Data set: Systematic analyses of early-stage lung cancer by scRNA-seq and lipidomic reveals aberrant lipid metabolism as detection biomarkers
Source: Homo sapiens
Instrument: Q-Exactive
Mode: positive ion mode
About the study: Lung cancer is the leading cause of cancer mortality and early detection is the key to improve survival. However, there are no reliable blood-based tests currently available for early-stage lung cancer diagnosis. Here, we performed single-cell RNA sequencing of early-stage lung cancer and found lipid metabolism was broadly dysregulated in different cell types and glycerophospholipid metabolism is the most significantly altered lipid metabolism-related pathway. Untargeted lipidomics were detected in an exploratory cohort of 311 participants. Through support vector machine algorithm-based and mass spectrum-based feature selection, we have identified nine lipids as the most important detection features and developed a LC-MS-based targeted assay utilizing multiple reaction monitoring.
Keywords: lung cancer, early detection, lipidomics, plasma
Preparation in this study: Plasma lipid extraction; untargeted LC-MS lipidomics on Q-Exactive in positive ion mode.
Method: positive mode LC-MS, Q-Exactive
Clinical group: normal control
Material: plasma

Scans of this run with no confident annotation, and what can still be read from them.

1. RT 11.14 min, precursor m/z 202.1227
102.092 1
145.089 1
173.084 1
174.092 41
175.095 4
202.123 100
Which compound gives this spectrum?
Tentatively 6-ethoxy-2,4-dimethylquinoline, CCOc1ccc2nc(C)cc(C)c2c1 (C13H15NO, [M+H]+). Estimated probability 0.67.
Possible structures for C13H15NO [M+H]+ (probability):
6-ethoxy-2,4-dimethylquinoline, CCOc1ccc2nc(C)cc(C)c2c1: 67%
not listed: 33%
Peak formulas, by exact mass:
174.092 C11H12NO+ (loss of C2H4)
202.123 precursor

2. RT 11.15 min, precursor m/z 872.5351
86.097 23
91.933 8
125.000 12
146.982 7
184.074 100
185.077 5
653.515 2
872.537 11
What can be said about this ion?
Ion formula probably C47H80NNaO10P+. Another ion of the same compound would help confirm this. Estimated probability 0.66.
Peak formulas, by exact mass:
86.097 C5H12N+
146.982 C2H5NaO4P+
872.537 precursor

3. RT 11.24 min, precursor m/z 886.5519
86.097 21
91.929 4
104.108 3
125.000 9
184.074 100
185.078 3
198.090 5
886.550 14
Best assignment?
Ion formula probably C48H82NNaO10P+. Another ion of the same compound would help confirm this. Estimated probability 0.55.
Peak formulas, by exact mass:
86.097 C5H12N+

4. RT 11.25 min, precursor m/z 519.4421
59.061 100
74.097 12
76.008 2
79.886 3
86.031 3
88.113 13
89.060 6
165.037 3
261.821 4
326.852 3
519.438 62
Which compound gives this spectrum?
Ion formula probably C31H60NaO4+. Another ion of the same compound would help confirm this. Some main peaks are unassigned, so the spectrum may be mixed.

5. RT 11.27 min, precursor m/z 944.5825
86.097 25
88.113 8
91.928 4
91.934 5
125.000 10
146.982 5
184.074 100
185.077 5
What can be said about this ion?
By mass alone: 88.113 C5H14N+, 86.097 C5H12N+. No formula scored well. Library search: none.

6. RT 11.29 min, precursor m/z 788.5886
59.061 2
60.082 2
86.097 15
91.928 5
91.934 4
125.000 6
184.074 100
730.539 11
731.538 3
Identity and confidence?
Ion formula probably C42H83N3O8P+. Estimated probability 0.67.
Peak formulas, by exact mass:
86.097 C5H12N+
125.000 C2H6O4P+
730.539 C40H77NO8P+ (loss of C2H6N2)

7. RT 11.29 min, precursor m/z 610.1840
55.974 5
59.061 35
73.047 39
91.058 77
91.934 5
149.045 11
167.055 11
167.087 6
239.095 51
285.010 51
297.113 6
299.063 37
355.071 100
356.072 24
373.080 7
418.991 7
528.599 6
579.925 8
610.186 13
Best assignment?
Reads as siloxane background ion. Estimated probability 0.95.

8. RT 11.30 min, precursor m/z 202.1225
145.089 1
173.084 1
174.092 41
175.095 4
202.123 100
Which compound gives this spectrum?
Tentatively 6-ethoxy-2,4-dimethylquinoline, CCOc1ccc2nc(C)cc(C)c2c1 (C13H15NO, [M+H]+). Class: Quinolines and derivatives. Estimated probability 0.67.
Possible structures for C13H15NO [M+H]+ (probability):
6-ethoxy-2,4-dimethylquinoline, CCOc1ccc2nc(C)cc(C)c2c1: 67%
not listed: 33%
Peak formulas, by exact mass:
174.092 C11H12NO+ (loss of C2H4)
202.123 precursor

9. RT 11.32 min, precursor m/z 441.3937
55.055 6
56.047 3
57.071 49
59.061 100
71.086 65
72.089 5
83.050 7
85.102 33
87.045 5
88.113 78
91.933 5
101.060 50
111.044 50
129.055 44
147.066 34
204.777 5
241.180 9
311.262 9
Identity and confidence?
Likely formula C27H52O4 ([M+H]+, ion C27H53O4+). Class: Fatty Acyls. Estimated probability 0.90.
Possible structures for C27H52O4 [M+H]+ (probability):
CCCCCCCCCCCCCOC(=O)CCCCC(=O)OCCCCCCCC (in silico): 14%
not listed: 86%
Peak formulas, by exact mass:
55.055 C4H7+
57.071 C4H9+
71.086 C5H11+
83.050 C5H7O+
85.102 C6H13+
87.045 C4H7O2+
101.060 C5H9O2+
111.044 C6H7O2+
129.055 C6H9O3+
147.066 C6H11O4+
241.180 C14H25O3+
311.262 C19H35O3+ (loss of C8H18O)

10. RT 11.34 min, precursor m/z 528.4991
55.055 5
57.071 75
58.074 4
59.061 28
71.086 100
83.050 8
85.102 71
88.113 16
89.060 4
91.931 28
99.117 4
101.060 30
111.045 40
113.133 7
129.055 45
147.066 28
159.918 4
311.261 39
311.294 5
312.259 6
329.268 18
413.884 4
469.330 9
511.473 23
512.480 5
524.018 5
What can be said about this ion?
Likely formula C32H62O4 ([M+NH4]+, ion C32H66NO4+). Class: Fatty Acyls. Estimated probability 0.88.
Possible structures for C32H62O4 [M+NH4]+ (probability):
bis(11-methyldodecyl) hexanedioate, CC(C)CCCCCCCCCCOC(=O)CCCCC(=O)OCCCCCCCCCCC(C)C: 16%
ditridecyl hexanedioate, CCCCCCCCCCCCCOC(=O)CCCCC(=O)OCCCCCCCCCCCCC: 12%
not listed: 72%
Peak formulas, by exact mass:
55.055 C4H7+
57.071 C4H9+
71.086 C5H11+
83.050 C5H7O+
85.102 C6H13+
99.117 C7H15+
101.060 C5H9O2+
111.045 C6H7O2+
113.133 C8H17+
129.055 C6H9O3+
147.066 C6H11O4+
511.473 C32H63O4+ (loss of NH3)

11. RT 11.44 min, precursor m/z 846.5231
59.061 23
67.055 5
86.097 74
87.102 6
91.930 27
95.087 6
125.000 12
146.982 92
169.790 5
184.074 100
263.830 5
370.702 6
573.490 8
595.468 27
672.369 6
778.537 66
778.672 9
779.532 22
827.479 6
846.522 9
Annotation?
By mass alone: 95.087 C7H11+, 86.097 C5H12N+, 67.055 C5H7+, 59.061 C2H7N2+. No formula scored well. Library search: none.

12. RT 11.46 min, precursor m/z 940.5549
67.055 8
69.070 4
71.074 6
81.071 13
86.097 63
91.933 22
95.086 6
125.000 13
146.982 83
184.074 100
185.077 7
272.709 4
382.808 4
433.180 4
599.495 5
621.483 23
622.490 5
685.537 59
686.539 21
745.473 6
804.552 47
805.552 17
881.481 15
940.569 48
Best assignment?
By mass alone: 95.086 C7H11+, 86.097 C5H12N+, 81.071 C6H9+, 67.055 C5H7+. No formula scored well. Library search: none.

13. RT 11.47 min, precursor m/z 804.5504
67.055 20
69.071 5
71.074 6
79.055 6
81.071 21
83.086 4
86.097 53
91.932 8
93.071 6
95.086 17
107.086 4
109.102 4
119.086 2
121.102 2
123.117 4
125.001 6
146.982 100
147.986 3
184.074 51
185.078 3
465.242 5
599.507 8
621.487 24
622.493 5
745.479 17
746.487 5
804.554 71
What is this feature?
Ion formula probably C44H80NNaO8P+. Class: Glycerophospholipids. Estimated probability 0.88.
Peak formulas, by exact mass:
67.055 C5H7+
69.071 C5H9+
79.055 C6H7+
81.071 C6H9+
86.097 C5H12N+
93.071 C7H9+
95.086 C7H11+
107.086 C8H11+
123.117 C9H15+
146.982 C2H5NaO4P+
745.479 C41H71NaO8P+ (loss of C3H9N)
804.554 precursor

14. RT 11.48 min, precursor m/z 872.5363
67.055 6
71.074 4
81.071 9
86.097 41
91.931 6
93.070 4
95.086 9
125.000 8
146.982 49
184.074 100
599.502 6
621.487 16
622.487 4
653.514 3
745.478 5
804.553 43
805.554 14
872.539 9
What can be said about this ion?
By mass alone: 95.086 C7H11+, 86.097 C5H12N+, 81.071 C6H9+, 67.055 C5H7+. No formula scored well. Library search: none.

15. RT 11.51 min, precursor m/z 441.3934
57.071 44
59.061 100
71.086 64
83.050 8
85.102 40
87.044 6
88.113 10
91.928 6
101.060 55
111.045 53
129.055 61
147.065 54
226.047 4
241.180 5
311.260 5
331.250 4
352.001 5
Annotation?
Likely formula C27H52O4 ([M+H]+, ion C27H53O4+). Class: Fatty Acyls. Estimated probability 0.90.
Possible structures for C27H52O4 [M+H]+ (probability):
CCCCCCCCCCCCCOC(=O)CCCCC(=O)OCCCCCCCC (in silico): 14%
not listed: 86%
Peak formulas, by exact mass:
57.071 C4H9+
71.086 C5H11+
83.050 C5H7O+
85.102 C6H13+
87.044 C4H7O2+
101.060 C5H9O2+
111.045 C6H7O2+
129.055 C6H9O3+
147.065 C6H11O4+
241.180 C14H25O3+
311.260 C19H35O3+ (loss of C8H18O)

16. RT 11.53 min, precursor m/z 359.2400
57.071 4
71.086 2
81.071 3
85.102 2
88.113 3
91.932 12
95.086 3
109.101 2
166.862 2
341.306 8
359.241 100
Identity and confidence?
Ion formula C17H36NaO6+; adduct and structure open. Another ion of the same compound would help confirm this.

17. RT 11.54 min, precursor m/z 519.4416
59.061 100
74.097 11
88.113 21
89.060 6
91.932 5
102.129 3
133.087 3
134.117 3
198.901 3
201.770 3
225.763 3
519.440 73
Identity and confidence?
Ion formula C31H60NaO4+; adduct and structure open. Another ion of the same compound would help confirm this. Some main peaks are unassigned, so the spectrum may be mixed.

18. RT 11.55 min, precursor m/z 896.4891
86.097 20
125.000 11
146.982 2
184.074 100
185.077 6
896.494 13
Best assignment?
Ion formula probably C48H76KNO10P+. Another ion of the same compound would help confirm this. Estimated probability 0.63.
Peak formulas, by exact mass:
86.097 C5H12N+
896.494 precursor

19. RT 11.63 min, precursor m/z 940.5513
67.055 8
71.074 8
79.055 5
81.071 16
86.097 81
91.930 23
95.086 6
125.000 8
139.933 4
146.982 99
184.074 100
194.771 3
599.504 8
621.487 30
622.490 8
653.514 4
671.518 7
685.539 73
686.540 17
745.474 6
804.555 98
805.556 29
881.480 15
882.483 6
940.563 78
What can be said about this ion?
Mass differences fit C3H9N to 881.480. By mass alone: 95.086 C7H11+, 86.097 C5H12N+, 81.071 C6H9+, 67.055 C5H7+. No formula scored well. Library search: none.
